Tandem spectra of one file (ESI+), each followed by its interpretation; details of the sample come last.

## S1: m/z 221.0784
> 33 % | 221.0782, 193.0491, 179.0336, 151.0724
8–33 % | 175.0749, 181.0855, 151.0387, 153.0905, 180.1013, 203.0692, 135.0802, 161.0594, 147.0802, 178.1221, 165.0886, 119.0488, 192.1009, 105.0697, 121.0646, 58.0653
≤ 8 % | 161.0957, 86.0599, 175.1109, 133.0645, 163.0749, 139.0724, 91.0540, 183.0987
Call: Best ion formula, uncertain: C10H14NaO4+. This scan alone may not settle the call. RT = 2.9 min

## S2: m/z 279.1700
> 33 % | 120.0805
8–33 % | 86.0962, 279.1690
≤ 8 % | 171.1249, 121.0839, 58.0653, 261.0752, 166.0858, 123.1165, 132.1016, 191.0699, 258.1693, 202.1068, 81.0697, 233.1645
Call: [M+H]+ of C15H22N2O3; a weak lead is H-Phe-Leu-OH, CC(C)CC(NC(=O)C(N)Cc1ccccc1)C(=O)O or something close to it. Likely class: Carboxylic acids and derivatives. Confidence 0.54. RT = 3.0 min.
Peaks:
  279.1690 C15H23N2O3+ (precursor)
  120.0805 C8H10N+
  86.0962 C5H12N+

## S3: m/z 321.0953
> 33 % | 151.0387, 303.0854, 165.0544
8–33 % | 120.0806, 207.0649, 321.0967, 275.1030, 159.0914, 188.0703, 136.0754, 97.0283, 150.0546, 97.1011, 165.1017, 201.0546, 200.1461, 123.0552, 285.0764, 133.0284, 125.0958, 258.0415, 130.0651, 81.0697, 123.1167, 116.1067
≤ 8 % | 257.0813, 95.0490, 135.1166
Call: Neutral losses: H2O to 303.0854. Fragments with one fitting formula: 165.1017 C9H13N2O+, 159.0914 C10H11N2+, 136.0754 C8H10NO+, 135.1166 C10H15+, 130.0651 C9H8N+, 125.0958 C8H13O+, 123.1167 C9H15+, 123.0552 C6H7N2O+, 120.0806 C8H10N+, 116.1067 C6H14NO+, 97.1011 C7H13+, 97.0283 C5H5O2+, 95.0490 C6H7O+, 81.0697 C6H9+. Possible markers: 159.0914 (tryptophan immonium), 136.0754 (tyrosine immonium), 120.0806 (phenylalanine immonium). Tentative formulas, best first: C15H14N4NaO3+ (score 0.10, explains 90%). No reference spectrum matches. RT = 2.9 min

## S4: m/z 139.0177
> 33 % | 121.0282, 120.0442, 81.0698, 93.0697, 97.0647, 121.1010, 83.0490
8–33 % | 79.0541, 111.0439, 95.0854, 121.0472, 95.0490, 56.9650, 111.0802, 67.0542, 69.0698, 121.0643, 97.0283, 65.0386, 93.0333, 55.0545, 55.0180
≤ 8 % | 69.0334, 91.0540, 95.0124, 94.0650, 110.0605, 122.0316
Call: Fragments with one fitting formula: 65.0386 C5H5+, 55.0545 C4H7+. No formula scored well. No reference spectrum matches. RT = 2.8 min

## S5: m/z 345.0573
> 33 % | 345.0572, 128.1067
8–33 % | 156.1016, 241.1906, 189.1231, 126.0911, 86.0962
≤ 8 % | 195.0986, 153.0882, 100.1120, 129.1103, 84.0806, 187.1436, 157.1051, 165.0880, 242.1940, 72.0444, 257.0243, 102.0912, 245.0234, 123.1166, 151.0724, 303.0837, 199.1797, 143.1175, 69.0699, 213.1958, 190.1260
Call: Fragments with one fitting formula: 128.1067 C7H14NO+, 126.0911 C7H12NO+, 100.1120 C6H14N+, 86.0962 C5H12N+, 84.0806 C5H10N+, 72.0444 C3H6NO+. Possible markers: 86.0962 (leucine or isoleucine immonium). No formula scored well. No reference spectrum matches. RT = 3.0 min

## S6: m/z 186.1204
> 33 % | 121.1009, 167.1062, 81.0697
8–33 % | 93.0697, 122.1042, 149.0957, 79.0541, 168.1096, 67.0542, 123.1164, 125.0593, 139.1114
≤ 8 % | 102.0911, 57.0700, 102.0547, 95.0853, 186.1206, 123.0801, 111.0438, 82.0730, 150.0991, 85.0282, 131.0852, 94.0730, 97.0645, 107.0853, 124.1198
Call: Ion C10H17O3+, likely [M+H]+ of C10H16O3; structure open. What was isolated is the M+1 isotope of that ion. Confidence 0.88. RT = 3.0 min

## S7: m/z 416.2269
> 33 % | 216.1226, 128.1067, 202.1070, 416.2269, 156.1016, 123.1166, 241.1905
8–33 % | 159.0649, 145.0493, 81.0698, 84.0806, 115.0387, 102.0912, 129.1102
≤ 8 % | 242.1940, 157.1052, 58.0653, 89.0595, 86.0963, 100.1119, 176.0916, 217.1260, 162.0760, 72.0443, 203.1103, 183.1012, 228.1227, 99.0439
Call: Ion C20H34NO8+, likely [M+H]+ of C20H33NO8; structure open. This scan alone may not settle the call. Confidence 0.89. RT = 2.9 min.
Peaks:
  416.2269 C20H34NO8+ (precursor)
  228.1227 C11H18NO4+
  216.1226 C10H18NO4+
  202.1070 C9H16NO4+
  183.1012 C10H15O3+
  176.0916 C7H14NO4+
  162.0760 C6H12NO4+
  159.0649 C7H11O4+
  156.1016 C8H14NO2+
  145.0493 C6H9O4+
  128.1067 C7H14NO+
  123.1166 C9H15+
  115.0387 C5H7O3+
  102.0912 C5H12NO+
  100.1119 C6H14N+
  99.0439 C5H7O2+
  89.0595 C4H9O2+
  86.0963 C5H12N+
  84.0806 C5H10N+
  81.0698 C6H9+
  72.0443 C3H6NO+
  58.0653 C3H8N+

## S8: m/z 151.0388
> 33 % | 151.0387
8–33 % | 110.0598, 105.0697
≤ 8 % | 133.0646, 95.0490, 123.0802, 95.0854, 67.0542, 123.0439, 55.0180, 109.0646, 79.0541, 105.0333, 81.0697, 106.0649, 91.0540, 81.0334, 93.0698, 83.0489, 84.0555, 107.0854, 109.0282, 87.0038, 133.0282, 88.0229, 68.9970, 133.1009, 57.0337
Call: Ion formula C8H7O3+; adduct and structure open. This ion alone may not settle the call. RT = 2.8 min

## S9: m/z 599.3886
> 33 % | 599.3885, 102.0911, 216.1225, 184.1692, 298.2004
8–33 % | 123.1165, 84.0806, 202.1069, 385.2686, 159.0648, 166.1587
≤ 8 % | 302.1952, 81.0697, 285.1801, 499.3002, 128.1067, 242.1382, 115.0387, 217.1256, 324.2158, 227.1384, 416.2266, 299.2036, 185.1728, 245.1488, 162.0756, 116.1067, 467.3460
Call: Tentative formulas, best first: C31H55N2O9+ (score 0.58, explains 98%). If C31H55N2O9+: main product ions: 499.3002 C25H43N2O8+, 385.2686 C20H37N2O5+, 324.2158 C18H30NO4+, 302.1952 C15H28NO5+, 298.2004 C16H28NO4+, 285.1801 C14H25N2O4+, 242.1382 C12H20NO4+, 216.1225 C10H18NO4+, 202.1069 C9H16NO4+, 184.1692 C11H22NO+, 166.1587 C11H20N+, 159.0648 C7H11O4+, 128.1067 C7H14NO+, 123.1165 C9H15+, 115.0387 C5H7O3+, 102.0911 C5H12NO+, 84.0806 C5H10N+, 81.0697 C6H9+. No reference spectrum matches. RT = 2.9 min

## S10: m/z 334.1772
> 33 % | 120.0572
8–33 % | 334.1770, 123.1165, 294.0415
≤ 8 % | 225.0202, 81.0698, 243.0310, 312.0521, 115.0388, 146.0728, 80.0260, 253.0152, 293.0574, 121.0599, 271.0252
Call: Ion C16H29ClNO4+, likely [M+H]+ of C16H28ClNO4; structure open. Confidence 0.75. RT = 2.9 min.
Ranked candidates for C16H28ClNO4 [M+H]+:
  0.14 CC1(C)CC(OC(=O)CCCC(=O)O)CC(C)(C)N1CCCl (in silico)
  0.86 not listed
Peaks:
  334.1770 C16H29ClNO4+ (precursor)
  123.1165 C9H15+
  120.0572 C5H11ClN+
  81.0698 C6H9+

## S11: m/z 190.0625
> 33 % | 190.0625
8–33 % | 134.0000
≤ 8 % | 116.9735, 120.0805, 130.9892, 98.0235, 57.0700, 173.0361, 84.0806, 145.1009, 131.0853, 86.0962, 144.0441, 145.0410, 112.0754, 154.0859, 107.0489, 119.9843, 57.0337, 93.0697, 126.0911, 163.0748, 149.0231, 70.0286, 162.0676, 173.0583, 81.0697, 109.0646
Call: Ion C8H13ClNO2+, likely [M+H]+ of C8H12ClNO2; structure open. Confidence 0.85. RT = 2.9 min.
Peaks:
  190.0625 C8H13ClNO2+ (precursor)
  173.0361 C8H10ClO2+ loss of NH3
  162.0676 C7H13ClNO+ loss of CO
  154.0859 C8H12NO2+ loss of HCl
  145.0410 C7H10ClO+ loss of CH3NO
  134.0000 C4H5ClNO2+ loss of C4H8
  130.9892 C5H4ClO2+ loss of C3H9N
  126.0911 C7H12NO+ loss of CHClO
  120.0805 C8H10N+ loss of H3ClO2
  119.9843 C3H3ClNO2+ loss of C5H10
  116.9735 C4H2ClO2+ loss of C4H11N
  112.0754 C6H10NO+ loss of C2H3ClO
  107.0489 C7H7O+ loss of CH6ClNO
  98.0235 C4H4NO2+ loss of C4H9Cl
  93.0697 C7H9+ loss of CH4ClNO2
  86.0962 C5H12N+
  84.0806 C5H10N+
  70.0286 C3H4NO+
  57.0700 C4H9+
  57.0337 C3H5O+

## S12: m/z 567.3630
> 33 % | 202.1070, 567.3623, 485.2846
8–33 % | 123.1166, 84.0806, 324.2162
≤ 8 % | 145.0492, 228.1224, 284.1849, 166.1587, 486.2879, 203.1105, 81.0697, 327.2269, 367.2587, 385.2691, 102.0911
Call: Ion C30H51N2O8+, likely [M+H]+ of C30H50N2O8; structure open. Confidence 0.89. RT = 3.0 min.
Peaks:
  567.3623 C30H51N2O8+ (precursor)
  485.2846 C24H41N2O8+ loss of C6H10
  327.2269 C17H31N2O4+
  324.2162 C18H30NO4+
  284.1849 C15H26NO4+
  228.1224 C11H18NO4+
  202.1070 C9H16NO4+
  166.1587 C11H20N+
  145.0492 C6H9O4+
  123.1166 C9H15+
  84.0806 C5H10N+
  81.0697 C6H9+

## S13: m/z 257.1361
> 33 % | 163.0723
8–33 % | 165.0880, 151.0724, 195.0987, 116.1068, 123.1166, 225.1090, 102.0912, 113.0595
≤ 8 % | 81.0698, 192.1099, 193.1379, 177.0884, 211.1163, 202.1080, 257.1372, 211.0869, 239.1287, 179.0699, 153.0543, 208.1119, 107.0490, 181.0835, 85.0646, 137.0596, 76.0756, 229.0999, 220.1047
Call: Neutral losses: CH4O to 225.1090. Fragments with one fitting formula: 116.1068 C6H14NO+, 102.0912 C5H12NO+, 81.0698 C6H9+. No formula scored well. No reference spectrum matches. RT = 2.9 min

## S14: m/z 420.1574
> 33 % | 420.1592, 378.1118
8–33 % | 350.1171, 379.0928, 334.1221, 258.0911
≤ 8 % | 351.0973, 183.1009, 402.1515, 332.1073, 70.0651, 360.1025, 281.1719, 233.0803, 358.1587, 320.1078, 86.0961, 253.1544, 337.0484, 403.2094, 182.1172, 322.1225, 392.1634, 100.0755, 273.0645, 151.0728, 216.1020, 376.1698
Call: Neutral losses: C3H6 to 378.1118. Tentative formulas, best first: C20H26N3O5S+ (score 0.66, explains 77%). Top candidate: [M+H]+ of C20H25N3O5S. If C20H26N3O5S+: peaks explained: 378.1118 C17H20N3O5S+, 358.1587 C19H24N3O2S+, 350.1171 C16H20N3O4S+, 334.1221 C16H20N3O3S+, 233.0803 C13H13O4+, 183.1009 C10H15O3+, 70.0651 C4H8N+. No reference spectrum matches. RT = 2.9 min

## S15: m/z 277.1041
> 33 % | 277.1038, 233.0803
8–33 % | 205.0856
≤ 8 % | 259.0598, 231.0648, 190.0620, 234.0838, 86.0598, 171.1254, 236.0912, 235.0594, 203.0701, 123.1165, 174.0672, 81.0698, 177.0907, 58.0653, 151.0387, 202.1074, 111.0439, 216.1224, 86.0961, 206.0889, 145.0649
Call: Best ion formula, uncertain: C13H18NaO5+. RT = 3.0 min

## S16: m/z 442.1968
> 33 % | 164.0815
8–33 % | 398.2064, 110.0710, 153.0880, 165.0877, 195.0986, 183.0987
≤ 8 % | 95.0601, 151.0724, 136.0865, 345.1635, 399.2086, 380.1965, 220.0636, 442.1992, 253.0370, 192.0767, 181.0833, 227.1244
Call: Ion C23H28N3O6+, likely [M+H]+ of C23H27N3O6; structure open. Confidence 0.85. RT = 2.9 min.
Peaks:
  442.1992 C23H28N3O6+ (precursor)
  398.2064 C22H28N3O4+ loss of CO2
  164.0815 C8H10N3O+
  136.0865 C7H10N3+
  110.0710 C5H8N3+
  95.0601 C5H7N2+

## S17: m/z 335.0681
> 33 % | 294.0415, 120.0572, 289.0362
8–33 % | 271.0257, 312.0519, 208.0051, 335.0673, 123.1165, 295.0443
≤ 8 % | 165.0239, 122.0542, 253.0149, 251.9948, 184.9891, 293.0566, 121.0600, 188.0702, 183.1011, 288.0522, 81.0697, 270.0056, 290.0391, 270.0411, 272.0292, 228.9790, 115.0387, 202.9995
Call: Likely iron adduct ion: FeC14H19N2O4+. Confidence 0.66. RT = 2.9 min

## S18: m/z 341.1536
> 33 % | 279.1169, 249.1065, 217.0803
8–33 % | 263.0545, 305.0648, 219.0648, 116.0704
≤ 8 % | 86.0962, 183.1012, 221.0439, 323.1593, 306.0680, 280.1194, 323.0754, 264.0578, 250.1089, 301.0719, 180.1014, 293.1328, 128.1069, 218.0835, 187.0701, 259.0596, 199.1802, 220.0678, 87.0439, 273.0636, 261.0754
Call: Ion C11H22N6NaO5+, likely [M+Na]+ of C11H22N6O5; structure open. This scan alone may not settle the call. Confidence 0.71. RT = 2.9 min.
Ranked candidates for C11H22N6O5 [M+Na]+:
  0.15 COCNc1nc(N(CO)COC)nc(N(CO)COC)n1
  0.13 COCN(CO)c1nc(NCO)nc(N(COC)COC)n1
  0.72 not listed
Peaks:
  279.1169 C9H16N6NaO3+ loss of C2H6O2
  249.1065 C8H14N6NaO2+ loss of C3H8O3
  217.0803 C6H11N5O4+•
  116.0704 C5H10NO2+
  86.0962 C5H12N+

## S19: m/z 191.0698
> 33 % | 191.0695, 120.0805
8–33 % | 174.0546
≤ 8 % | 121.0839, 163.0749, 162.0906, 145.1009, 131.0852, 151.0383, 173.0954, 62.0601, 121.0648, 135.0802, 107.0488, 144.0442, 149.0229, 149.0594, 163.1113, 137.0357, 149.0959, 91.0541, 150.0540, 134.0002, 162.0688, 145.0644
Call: Fragments with one fitting formula: 131.0852 C10H11+. No formula scored well. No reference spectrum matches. RT = 2.9 min

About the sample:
Instrument: Q Exactive
Sample: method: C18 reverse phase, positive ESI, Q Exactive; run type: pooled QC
Dataset: Chemical and Genetic Fungal Diversity
Repository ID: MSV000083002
